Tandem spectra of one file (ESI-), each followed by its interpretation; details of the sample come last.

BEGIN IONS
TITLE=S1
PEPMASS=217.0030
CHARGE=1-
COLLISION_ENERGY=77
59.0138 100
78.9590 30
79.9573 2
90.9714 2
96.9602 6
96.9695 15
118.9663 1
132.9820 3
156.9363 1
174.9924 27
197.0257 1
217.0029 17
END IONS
Formula candidates: C4H11O6P2-, score 0.20. Losses from the precursor: C2H2O to 174.9924. Fragments with one fitting formula: 59.0138 C2H3O2-. tR 8.1 min.

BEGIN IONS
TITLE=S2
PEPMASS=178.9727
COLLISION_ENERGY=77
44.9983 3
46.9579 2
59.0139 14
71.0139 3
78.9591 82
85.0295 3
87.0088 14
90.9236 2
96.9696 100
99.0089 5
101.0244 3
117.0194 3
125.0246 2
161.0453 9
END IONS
Probably not a sample metabolite as such: salt cluster ion, C2H5O6PNa-. (p = 0.95) The spectrum may be mixed. tR 8.2 min.

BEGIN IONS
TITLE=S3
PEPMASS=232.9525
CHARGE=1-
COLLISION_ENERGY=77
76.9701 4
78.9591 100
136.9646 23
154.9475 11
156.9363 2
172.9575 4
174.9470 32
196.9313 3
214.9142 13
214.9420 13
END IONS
Reads as inorganic or metal-containing ion. (p = 0.80). tR 8.2 min.

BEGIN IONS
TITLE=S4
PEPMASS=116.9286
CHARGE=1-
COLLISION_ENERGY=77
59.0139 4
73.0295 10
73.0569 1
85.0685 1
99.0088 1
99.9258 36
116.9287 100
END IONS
No annotation. tR 8.2 min.

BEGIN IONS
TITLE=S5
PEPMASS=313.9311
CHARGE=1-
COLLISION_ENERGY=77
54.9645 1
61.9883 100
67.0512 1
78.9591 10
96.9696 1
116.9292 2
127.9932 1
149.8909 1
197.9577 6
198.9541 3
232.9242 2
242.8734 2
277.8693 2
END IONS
Reads as inorganic or metal-containing ion. A better scan would help confirm this. (p = 0.78). tR 8.2 min.

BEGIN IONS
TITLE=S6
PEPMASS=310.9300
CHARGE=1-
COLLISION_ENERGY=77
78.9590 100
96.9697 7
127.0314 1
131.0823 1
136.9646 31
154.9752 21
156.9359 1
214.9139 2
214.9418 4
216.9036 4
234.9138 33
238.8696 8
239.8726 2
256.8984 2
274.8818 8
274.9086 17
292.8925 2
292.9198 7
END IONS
Reads as inorganic or metal-containing ion. (p = 0.80). tR 8.2 min.

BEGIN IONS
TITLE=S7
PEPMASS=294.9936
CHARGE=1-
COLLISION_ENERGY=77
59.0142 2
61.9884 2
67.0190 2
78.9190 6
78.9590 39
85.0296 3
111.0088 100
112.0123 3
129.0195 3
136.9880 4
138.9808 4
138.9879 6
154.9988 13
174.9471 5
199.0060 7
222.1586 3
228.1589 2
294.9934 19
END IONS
Formula candidates: C12H5ClFN2O4-, score 0.11. Fragments with one fitting formula: 111.0088 C5H3O3-. tR 8.2 min.

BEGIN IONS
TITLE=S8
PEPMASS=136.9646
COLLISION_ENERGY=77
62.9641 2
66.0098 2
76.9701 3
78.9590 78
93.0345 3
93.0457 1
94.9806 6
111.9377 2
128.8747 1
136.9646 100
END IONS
Ion formula probably C2H2O5P-. (p = 0.72). tR 8.2 min.
Possible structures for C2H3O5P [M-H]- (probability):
  O=C1COP(=O)(O)O1 (in silico): 11%
  none of these: 89%

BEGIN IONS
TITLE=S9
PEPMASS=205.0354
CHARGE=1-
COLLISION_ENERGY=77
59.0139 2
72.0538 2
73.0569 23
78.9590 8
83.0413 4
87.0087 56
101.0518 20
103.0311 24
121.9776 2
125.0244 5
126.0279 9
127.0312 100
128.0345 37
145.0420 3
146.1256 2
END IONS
The ion is C7H9O7-. A better scan would help confirm this. Some main peaks are unassigned, so the spectrum may be mixed. tR 8.2 min.

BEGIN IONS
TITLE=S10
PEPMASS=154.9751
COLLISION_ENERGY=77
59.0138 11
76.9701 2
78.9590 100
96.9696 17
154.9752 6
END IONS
Fragments: 96.9696 H2O4P-, 78.9590 O3P-. [M-H]- of C2H5O6P, probably 2-Phosphoglycolic Acid, O=C(O)COP(=O)(O)O. Class: Organic phosphoric acids and derivatives. (p = 0.82) The spectrum may be mixed. tR 8.2 min.
Possible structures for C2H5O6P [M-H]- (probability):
  2-Phosphoglycolic Acid, O=C(O)COP(=O)(O)O: 82%
  none of these: 18%

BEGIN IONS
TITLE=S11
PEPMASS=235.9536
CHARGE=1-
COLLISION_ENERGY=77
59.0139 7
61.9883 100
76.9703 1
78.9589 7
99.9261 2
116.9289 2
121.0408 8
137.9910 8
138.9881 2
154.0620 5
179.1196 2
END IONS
Not annotated. tR 8.2 min.

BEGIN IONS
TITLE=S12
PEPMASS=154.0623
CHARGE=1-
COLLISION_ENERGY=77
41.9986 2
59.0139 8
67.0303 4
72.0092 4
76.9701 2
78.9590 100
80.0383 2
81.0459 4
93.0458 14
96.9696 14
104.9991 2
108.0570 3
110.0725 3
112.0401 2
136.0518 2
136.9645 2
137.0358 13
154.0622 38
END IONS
Fragments: 137.0358 C6H5N2O2-, 93.0458 C5H5N2-, 67.0303 C3H3N2-, 59.0139 C2H3O2-. The ion is C6H8N3O2-. Some main peaks are unassigned, so the spectrum may be mixed. tR 8.2 min.

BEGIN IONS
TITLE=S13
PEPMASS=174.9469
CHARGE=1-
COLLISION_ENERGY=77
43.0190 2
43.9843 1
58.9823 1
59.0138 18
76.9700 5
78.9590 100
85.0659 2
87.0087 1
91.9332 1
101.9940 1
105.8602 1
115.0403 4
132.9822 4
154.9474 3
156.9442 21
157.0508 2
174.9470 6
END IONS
Reads as inorganic or metal-containing ion. (p = 0.80) The spectrum may be mixed. tR 8.2 min.

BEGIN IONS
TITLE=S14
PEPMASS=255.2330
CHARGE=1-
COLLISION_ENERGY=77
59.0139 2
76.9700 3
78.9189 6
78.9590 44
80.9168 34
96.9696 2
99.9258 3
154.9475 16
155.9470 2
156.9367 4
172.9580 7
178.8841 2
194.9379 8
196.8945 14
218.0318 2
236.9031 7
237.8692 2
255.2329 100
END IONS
Ion formula probably C16H31O2-. Some main peaks are unassigned, so the spectrum may be mixed. The spectrum may be mixed. tR 8.2 min.

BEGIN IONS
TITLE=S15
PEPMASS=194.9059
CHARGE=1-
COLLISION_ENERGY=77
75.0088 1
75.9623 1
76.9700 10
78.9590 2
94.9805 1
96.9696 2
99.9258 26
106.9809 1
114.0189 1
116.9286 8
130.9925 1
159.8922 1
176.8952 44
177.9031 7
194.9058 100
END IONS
Reads as inorganic or metal-containing ion. (p = 0.80). tR 8.2 min.

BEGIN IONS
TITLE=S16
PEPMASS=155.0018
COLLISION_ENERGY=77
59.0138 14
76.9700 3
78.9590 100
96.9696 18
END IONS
Reads as inorganic or metal-containing ion. (p = 0.80) The spectrum may be mixed. tR 8.2 min.

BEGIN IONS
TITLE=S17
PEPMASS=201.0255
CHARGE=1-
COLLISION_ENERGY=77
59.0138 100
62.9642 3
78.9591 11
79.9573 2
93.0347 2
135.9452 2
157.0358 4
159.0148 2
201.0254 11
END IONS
Formula candidates: C5H13O4S2-, score 0.09. tR 8.2 min.

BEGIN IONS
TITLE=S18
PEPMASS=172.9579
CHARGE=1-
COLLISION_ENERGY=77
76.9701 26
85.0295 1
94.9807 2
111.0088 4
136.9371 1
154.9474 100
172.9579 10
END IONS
Formula candidates: C5H2ClN2OS-, score 0.28. Losses from the precursor: H2O to 154.9474. tR 8.2 min.

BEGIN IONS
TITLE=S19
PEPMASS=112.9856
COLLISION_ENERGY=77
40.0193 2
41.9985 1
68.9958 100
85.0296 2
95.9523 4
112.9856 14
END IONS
[M-H]- of C2HF3O2, probably Trifluoroacetic acid, O=C(O)C(F)(F)F. Class: Carboxylic acids and derivatives. (p = 0.82). tR 8.2 min.
Possible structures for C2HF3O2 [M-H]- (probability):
  Trifluoroacetic acid, O=C(O)C(F)(F)F: 82%
  none of these: 18%

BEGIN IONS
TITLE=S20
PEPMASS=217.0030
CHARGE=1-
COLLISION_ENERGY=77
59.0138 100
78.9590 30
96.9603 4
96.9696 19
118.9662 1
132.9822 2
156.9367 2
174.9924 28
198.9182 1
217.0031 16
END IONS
Formula candidates: C4H11O6P2-, score 0.31. Losses from the precursor: C2H2O to 174.9924. Fragments with one fitting formula: 59.0138 C2H3O2-. tR 8.2 min.

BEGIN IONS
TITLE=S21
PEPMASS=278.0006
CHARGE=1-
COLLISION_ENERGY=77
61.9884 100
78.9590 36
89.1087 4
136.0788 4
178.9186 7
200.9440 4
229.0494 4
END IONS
Formula candidates: C8H9ClN3O4S-, score 0.18; C7H9N3O5PS-, score 0.15. tR 8.2 min.

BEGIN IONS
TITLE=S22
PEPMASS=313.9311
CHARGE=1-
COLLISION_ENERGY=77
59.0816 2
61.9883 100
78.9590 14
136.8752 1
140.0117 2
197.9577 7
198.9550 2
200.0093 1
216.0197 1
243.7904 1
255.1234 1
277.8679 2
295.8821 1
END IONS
Reads as inorganic or metal-containing ion. A better scan would help confirm this. (p = 0.78). tR 8.3 min.

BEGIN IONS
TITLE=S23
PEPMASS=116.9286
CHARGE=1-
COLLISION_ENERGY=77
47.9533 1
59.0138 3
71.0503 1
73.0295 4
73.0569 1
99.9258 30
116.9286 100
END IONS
No confident match or formula. tR 8.3 min.

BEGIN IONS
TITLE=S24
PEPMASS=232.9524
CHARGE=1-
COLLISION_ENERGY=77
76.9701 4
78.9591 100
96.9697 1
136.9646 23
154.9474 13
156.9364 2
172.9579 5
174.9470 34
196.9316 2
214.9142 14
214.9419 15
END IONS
Reads as inorganic or metal-containing ion. (p = 0.80). tR 8.3 min.

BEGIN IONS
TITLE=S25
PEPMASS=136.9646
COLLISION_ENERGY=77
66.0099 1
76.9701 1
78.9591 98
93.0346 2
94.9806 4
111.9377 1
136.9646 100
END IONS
Ion formula probably C2H2O5P-. (p = 0.72). tR 8.3 min.
Possible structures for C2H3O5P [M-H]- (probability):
  O=C1COP(=O)(O)O1 (in silico): 11%
  none of these: 89%

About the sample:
Organism or sample type: Mus musculus
Instrument: Thermo orbitrap exploris 240
Genotype: MBC knockout
Treatment: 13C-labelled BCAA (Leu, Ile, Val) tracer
Material: differentiated brown adipocytes
Time: 2 h
This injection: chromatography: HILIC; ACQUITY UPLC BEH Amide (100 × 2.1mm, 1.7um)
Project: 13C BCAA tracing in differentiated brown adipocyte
